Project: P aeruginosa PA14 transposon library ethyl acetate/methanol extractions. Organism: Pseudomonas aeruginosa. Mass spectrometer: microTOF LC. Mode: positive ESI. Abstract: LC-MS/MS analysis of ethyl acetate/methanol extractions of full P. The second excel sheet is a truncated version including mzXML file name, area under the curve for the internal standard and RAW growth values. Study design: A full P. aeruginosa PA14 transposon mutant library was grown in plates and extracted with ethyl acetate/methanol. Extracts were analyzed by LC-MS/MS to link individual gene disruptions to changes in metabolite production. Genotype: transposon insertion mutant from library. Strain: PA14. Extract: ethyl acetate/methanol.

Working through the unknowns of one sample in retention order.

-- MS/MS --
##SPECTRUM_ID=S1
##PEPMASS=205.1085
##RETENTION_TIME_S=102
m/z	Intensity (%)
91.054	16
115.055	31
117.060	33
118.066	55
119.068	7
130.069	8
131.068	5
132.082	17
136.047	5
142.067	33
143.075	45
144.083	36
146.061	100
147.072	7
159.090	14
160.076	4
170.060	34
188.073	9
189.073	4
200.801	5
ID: Probably not a sample metabolite as such: calcium adduct ion, CaC6H19N3O2+. Confidence 0.71.

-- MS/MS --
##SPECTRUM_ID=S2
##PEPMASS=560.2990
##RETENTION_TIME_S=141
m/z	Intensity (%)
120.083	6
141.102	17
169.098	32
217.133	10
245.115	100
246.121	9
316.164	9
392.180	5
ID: Best ion formula, uncertain: C24H42N5O10+. A better scan would help confirm this. Confidence 0.74.
Chance of each structure for C24H41N5O10 [M+H]+: CCC(C)C(NC(=O)C(CCC(=O)O)NC(=O)C(N)C(C)O)C(=O)N1CCCC1C(=O)NC(C(=O)O)C(C)O (in silico) (0.08); CC(C)CC(NC(=O)C(CCC(=O)O)NC(=O)C(N)C(C)O)C(=O)N1CCCC1C(=O)NC(C(=O)O)C(C)O (in silico) (0.05); not listed (0.87)
Assigned peaks: 141.102 C7H13N2O+; 169.098 C8H13N2O2+; 217.133 C13H17N2O+; 392.180 C14H26N5O8+

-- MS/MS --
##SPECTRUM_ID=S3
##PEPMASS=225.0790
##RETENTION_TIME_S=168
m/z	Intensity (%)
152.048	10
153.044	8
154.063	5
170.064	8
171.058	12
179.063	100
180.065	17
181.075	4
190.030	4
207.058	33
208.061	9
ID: Best ion formula, uncertain: C12H9N4O+. Some main peaks are unassigned, so the spectrum may be mixed.

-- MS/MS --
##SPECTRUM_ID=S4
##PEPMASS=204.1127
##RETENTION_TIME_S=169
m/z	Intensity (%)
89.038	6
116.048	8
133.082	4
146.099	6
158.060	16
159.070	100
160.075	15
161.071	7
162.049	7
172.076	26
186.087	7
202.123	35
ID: Probably not a sample metabolite as such: calcium adduct ion, CaC7H20N2O2+. Confidence 0.55.

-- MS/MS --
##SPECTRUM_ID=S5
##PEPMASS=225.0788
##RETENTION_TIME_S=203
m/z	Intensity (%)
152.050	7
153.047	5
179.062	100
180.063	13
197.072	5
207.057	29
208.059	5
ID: Best ion formula, uncertain: C12H9N4O+.

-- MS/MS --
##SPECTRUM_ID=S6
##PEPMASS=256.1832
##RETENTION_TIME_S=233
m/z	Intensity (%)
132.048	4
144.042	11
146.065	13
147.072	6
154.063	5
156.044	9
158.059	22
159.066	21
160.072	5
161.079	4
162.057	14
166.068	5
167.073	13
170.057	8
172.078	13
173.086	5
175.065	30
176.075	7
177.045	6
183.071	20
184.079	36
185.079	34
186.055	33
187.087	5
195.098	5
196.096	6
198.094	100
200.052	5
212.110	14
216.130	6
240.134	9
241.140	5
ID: Probably not a sample metabolite as such: calcium adduct ion, CaC12H28N2O+. A better scan would help confirm this. Confidence 0.72.

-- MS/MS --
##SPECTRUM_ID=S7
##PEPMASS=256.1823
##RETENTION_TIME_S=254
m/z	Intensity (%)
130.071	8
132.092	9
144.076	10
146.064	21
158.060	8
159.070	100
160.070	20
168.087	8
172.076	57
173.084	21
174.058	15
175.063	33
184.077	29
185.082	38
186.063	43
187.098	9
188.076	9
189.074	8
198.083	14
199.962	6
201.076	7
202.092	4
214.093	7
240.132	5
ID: Probably not a sample metabolite as such: calcium adduct ion, CaC12H28N2O+. A better scan would help confirm this. Confidence 0.66.

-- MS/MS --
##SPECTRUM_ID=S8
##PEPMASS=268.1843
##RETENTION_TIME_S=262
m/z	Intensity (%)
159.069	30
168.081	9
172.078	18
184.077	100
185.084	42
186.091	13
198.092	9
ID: Probably not a sample metabolite as such: calcium adduct ion, CaC13H28N2O+. Confidence 0.77.

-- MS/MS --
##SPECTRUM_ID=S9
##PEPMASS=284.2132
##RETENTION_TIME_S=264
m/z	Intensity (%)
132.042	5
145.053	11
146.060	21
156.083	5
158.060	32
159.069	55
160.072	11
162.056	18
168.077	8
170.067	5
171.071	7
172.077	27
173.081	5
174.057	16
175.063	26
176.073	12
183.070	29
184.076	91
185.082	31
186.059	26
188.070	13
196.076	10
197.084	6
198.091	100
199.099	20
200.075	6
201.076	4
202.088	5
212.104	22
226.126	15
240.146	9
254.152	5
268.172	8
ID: Probably not a sample metabolite as such: calcium adduct ion, CaC14H32N2O+. Confidence 0.91.

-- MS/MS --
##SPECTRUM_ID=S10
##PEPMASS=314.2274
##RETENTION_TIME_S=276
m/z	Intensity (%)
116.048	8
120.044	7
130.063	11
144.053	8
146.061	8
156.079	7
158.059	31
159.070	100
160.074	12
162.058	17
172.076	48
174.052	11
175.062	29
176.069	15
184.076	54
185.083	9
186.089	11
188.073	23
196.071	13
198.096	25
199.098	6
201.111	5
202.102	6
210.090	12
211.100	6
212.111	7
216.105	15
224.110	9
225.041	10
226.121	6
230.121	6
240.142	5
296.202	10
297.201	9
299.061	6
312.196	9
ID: Probably not a sample metabolite as such: calcium adduct ion, CaC17H33NNa+. Confidence 0.66.

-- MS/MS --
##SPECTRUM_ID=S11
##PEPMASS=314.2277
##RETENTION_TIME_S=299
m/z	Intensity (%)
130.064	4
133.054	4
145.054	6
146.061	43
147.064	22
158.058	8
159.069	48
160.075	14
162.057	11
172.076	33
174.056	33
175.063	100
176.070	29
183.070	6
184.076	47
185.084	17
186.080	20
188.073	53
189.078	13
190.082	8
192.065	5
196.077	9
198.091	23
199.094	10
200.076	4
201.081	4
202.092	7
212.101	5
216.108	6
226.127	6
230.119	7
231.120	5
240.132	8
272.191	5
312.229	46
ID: Probably not a sample metabolite as such: magnesium adduct ion, MgC16H31N2ONa+. Confidence 0.61.

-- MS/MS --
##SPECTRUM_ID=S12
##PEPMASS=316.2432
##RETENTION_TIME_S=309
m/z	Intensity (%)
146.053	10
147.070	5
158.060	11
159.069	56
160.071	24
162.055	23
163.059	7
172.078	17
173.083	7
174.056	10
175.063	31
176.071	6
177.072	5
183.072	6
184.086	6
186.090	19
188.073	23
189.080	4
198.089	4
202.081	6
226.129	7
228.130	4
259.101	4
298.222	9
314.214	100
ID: Probably not a sample metabolite as such: calcium adduct ion, CaC15H36N2O2+. A better scan would help confirm this. Confidence 0.77.

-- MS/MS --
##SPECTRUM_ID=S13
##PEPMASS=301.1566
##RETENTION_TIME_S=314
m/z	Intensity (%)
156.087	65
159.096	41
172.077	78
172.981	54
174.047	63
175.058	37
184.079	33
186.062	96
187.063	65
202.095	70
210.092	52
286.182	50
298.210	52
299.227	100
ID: Best ion formula, uncertain: C20H22NaO+. Another ion of the same compound would help confirm this.

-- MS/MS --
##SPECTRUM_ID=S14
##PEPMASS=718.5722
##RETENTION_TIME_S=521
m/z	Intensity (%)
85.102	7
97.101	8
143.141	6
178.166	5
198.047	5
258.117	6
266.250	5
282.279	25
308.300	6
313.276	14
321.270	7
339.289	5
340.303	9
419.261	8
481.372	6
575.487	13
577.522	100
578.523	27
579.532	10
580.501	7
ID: Best ion formula, uncertain: C40H81NO7P+. A better scan would help confirm this. Confidence 0.53.
Assigned peaks: 85.102 C6H13+; 97.101 C7H13+; 266.250 C17H32NO+; 282.279 C18H36NO+; 313.276 C19H37O3+; 339.289 C21H39O3+; 340.303 C24H38N+; 419.261 C21H40O6P+; 577.522 C37H69O4+; 580.501 C32H71NO5P+
